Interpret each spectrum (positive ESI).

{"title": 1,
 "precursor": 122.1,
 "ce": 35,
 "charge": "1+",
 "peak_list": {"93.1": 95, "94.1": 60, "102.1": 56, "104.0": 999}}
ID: Best ion formula, uncertain: C8H12N+. The call may need more than this one scan. Observed at 19.4 min.

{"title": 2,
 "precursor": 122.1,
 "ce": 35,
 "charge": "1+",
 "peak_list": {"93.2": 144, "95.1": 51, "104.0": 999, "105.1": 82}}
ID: Best ion formula, uncertain: C8H12N+. The call may need more than this one scan. Observed at 19.5 min.

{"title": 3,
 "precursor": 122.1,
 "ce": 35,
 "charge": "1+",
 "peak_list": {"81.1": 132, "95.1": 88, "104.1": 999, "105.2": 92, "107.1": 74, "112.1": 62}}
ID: Best ion formula, uncertain: C8H12N+. The call may need more than this one scan. Observed at 19.5 min.

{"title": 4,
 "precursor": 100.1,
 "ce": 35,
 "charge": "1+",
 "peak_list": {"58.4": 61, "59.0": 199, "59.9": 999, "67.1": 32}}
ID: Best ion formula, uncertain: C5H10NO+. The call may need more than this one scan. Observed at 19.6 min.

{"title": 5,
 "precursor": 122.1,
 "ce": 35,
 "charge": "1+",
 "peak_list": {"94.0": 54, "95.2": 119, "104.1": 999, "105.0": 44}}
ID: Best ion formula, uncertain: C8H12N+. The call may need more than this one scan. Observed at 19.6 min.

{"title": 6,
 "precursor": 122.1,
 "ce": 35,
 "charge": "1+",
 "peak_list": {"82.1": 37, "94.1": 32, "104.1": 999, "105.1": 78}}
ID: Best ion formula, uncertain: C8H12N+. The call may need more than this one scan. Estimated probability 0.84. Observed at 19.6 min.

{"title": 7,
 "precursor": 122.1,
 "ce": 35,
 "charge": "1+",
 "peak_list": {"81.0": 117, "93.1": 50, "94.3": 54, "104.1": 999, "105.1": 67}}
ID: Best ion formula, uncertain: C8H12N+. The call may need more than this one scan. Observed at 19.7 min.

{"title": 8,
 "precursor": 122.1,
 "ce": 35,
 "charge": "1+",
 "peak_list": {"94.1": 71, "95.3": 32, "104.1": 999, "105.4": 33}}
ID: Best ion formula, uncertain: C8H12N+. The call may need more than this one scan. Observed at 19.8 min.

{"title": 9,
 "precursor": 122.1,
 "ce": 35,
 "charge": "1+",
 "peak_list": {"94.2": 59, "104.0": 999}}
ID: Best ion formula, uncertain: C8H12N+. The call may need more than this one scan. Observed at 19.8 min.

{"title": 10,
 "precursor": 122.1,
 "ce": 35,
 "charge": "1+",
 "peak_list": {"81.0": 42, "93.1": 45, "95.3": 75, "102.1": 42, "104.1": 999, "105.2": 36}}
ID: Best ion formula, uncertain: C8H12N+. The call may need more than this one scan. Observed at 19.9 min.

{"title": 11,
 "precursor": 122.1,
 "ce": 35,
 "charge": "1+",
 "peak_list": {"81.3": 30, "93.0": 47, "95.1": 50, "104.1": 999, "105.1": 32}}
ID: Best ion formula, uncertain: C8H12N+. The call may need more than this one scan. Estimated probability 0.82. Observed at 20.3 min.

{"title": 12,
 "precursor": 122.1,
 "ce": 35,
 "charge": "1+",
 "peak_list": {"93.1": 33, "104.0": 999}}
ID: Best ion formula, uncertain: C8H12N+. The call may need more than this one scan. Observed at 20.4 min.

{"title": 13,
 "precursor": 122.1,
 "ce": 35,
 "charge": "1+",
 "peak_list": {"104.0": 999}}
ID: Best ion formula, uncertain: C8H12N+. The call may need more than this one scan. Observed at 20.4 min.

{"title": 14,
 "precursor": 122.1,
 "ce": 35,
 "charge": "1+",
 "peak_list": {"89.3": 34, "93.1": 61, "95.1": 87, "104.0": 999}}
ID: Best ion formula, uncertain: C8H12N+. The call may need more than this one scan. Observed at 20.5 min.

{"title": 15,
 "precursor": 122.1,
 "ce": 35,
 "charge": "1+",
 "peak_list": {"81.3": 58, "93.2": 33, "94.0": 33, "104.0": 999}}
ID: Best ion formula, uncertain: C8H12N+. The call may need more than this one scan. Observed at 20.7 min.

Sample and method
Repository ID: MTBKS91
